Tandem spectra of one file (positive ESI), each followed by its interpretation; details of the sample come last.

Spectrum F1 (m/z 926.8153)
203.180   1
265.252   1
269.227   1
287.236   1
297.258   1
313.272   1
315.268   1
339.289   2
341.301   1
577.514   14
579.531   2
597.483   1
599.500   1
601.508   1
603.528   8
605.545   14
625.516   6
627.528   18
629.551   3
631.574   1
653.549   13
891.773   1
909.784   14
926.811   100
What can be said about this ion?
Ion formula C59H108NO6+; adduct and structure open. RT 631 s.

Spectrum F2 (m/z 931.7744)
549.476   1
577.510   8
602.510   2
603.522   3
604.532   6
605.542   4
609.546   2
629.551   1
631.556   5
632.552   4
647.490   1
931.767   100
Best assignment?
Ion formula C59H104NaO6+; adduct and structure open. Another ion of the same compound would help confirm this. RT 631 s.

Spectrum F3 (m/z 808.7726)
184.072   8
239.239   3
507.494   3
509.491   54 = C33H65O3+
521.445   5
521.461   10
523.469   10
533.800   2
535.508   88 = C35H67O3+
537.524   92 = C35H69O3+
549.492   28
551.497   17
561.751   2
563.536   100
565.553   13 = C37H73O3+
591.574   13 = C39H75O3+
791.749   35 = C51H99O5+
797.783   3
808.774   94 = C51H102NO5+ (precursor)
What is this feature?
Ion formula C51H102NO5+; adduct and structure open. Confidence 1.00. RT 643 s.

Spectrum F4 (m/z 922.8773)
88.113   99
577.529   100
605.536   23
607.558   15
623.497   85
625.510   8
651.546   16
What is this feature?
Tentative composition C58H116NO6+. RT 647 s.

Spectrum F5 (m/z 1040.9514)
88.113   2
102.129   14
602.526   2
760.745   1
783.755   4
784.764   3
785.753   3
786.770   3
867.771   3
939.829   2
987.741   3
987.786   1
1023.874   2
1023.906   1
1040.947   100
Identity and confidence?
Fragments with one fitting formula: 102.129 C6H16N+, 88.113 C5H14N+. No formula scored well. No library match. RT 655 s.

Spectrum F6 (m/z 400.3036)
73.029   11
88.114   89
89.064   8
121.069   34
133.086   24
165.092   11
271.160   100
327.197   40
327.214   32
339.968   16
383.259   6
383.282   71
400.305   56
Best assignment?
Tentative composition C22H42NO5+. A better scan would help confirm this. RT 658 s.

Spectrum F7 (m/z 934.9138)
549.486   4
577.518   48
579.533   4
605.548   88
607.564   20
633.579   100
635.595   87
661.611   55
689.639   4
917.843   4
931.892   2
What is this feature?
Tentative composition C60H120NO5+. Much of the strong signal is not assigned to this ion. RT 672 s.

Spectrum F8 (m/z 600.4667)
88.112   2
89.063   2
133.086   6 = C6H13O3+
177.110   2
383.315   6
415.253   13 = C18H39O10+
415.272   4
600.467   100 = C30H66NO10+ (precursor)
What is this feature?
Likely Polidocanol, CCCCCCCCCCCCOCCOCCOCCOCCOCCOCCOCCOCCOCCO or a close isomer (C30H62O10, [M+NH4]+). Likely class: Organooxygen compounds. A better scan would help confirm this. Confidence 0.80. RT 684 s.
Candidates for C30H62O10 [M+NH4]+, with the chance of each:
Polidocanol, CCCCCCCCCCCCOCCOCCOCCOCCOCCOCCOCCOCCOCCO 0.80
CCCCCCOCCOCCOCCOCCOCCOCCOCCOCCOCCOCCCCCC 0.04
none of these 0.16

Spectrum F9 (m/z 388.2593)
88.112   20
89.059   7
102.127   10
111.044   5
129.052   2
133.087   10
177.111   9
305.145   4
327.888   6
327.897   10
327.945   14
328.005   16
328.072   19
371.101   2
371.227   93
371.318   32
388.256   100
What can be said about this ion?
Fragments with one fitting formula: 133.087 C6H13O3+, 102.127 C6H16N+, 89.059 C4H9O2+, 88.112 C5H14N+. No formula scored well. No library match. RT 719 s.

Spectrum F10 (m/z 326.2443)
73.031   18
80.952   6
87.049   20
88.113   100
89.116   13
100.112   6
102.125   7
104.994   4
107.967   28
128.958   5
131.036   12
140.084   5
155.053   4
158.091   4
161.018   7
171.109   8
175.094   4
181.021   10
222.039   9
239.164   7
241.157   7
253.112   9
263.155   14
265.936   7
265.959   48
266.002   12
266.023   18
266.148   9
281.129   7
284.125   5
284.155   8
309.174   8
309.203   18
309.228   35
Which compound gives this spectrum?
Fragments with one fitting formula: 100.112 C6H14N+, 88.113 C5H14N+. No formula scored well. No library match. RT 724 s.

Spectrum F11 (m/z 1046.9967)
577.519   12 = C37H69O4+
605.546   5
633.579   3 = C41H77O4+
661.612   8 = C43H81O4+
689.640   7
717.672   3 = C47H89O4+
745.702   6
747.722   22 = C49H95O4+
773.739   15 = C51H97O4+
775.752   1 = C51H99O4+
882.757   1
1047.004   100 = C67H132NO6+ (precursor)
What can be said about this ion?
C67H132NO6+; most likely C67H128O6 as [M+NH4]+. No structure assigned. Confidence 0.80. RT 756 s.

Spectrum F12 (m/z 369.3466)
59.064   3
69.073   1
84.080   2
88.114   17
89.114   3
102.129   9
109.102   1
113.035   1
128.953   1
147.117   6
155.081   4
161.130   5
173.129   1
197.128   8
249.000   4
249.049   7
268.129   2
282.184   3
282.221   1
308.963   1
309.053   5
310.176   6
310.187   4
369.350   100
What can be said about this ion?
Fragments with one fitting formula: 147.117 C11H15+, 84.080 C5H10N+. No formula scored well. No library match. RT 795 s.

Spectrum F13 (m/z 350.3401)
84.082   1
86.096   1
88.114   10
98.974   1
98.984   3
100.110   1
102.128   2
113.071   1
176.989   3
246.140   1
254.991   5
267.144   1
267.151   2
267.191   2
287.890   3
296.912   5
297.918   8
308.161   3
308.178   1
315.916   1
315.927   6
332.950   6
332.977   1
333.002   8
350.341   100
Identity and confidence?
Fragments with one fitting formula: 113.071 C5H9N2O+, 102.128 C6H16N+, 86.096 C5H12N+, 84.082 C5H10N+. No formula scored well. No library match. RT 892 s.

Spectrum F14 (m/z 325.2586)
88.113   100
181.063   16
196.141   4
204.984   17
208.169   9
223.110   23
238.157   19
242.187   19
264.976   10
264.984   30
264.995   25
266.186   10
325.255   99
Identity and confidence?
Fragments with one fitting formula: 88.113 C5H14N+. Ranked ion formulas (unconfirmed): C17H33N4O2+ (score 0.09, explains 46%). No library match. RT 898 s.

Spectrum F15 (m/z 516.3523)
57.070   1 = C4H9+
73.031   1
88.110   2
102.130   1
121.064   2 = C8H9O+
147.080   1 = C10H11O+
149.096   1 = C10H13O+
163.109   1
165.089   2
177.113   3
209.127   2
233.190   4 = C16H25O+
277.217   7 = C18H29O2+
321.246   1
329.222   1
359.205   11 = C18H31O7+
396.124   1
411.932   2
412.020   3
413.251   2 = C22H37O7+
427.313   1
433.001   1
456.051   3
456.147   3
471.333   9 = C26H47O7+
480.252   2
516.354   100 = C27H50NO8+ (precursor)
Identity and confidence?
Tentative composition C27H50NO8+. Confidence 0.69. RT 919 s.

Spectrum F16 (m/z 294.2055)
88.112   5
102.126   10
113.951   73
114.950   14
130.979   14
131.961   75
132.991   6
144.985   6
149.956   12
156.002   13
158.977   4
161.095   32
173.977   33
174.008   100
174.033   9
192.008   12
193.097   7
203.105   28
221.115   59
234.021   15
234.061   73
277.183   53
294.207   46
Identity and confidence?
Tentative composition C17H28NO3+. Much of the strong signal is not assigned to this ion. RT 924 s.

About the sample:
Method: QTOF positive mode
Run type: pooled QC
Dataset: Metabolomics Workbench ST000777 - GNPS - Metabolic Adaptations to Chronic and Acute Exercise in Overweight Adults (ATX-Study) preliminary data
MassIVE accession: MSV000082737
